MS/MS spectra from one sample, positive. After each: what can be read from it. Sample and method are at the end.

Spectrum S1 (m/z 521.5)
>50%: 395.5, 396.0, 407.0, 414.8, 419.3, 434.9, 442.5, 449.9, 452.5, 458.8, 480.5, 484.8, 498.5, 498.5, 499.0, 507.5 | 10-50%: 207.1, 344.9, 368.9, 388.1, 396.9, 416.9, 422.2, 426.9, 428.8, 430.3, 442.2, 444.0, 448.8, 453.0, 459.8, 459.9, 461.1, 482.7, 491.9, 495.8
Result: Likely inorganic or metal-containing ion. It comes off at 14.0 min.

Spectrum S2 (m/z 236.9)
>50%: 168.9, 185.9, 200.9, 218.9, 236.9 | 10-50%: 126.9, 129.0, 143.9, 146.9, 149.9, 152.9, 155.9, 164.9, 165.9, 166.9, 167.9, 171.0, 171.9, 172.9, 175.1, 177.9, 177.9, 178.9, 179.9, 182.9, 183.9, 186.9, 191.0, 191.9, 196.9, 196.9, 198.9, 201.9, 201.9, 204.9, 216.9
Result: Likely inorganic or metal-containing ion. It comes off at 14.0 min.

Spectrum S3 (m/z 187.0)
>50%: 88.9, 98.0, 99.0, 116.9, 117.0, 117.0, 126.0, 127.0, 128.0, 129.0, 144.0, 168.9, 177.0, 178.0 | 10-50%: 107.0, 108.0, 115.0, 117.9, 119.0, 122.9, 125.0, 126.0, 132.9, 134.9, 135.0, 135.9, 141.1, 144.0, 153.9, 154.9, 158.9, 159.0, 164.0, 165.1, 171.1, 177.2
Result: Likely inorganic or metal-containing ion. It comes off at 14.0 min.

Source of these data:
Sample origin: Homo sapiens
Acquired on: maXis
Preparation in this study: Sputum extracted sequentially with ethyl acetate then methanol, dried, redissolved in methanol. Bruker maXis qTOF, water/acetonitrile gradient with 0.1% formic acid, positive mode data-dependent MS/MS.
Extract: ethyl acetate then methanol
Clinical group: cystic fibrosis
Method: maXis qTOF, positive mode
Material: sputum
Project: 4y longitudinal
MassIVE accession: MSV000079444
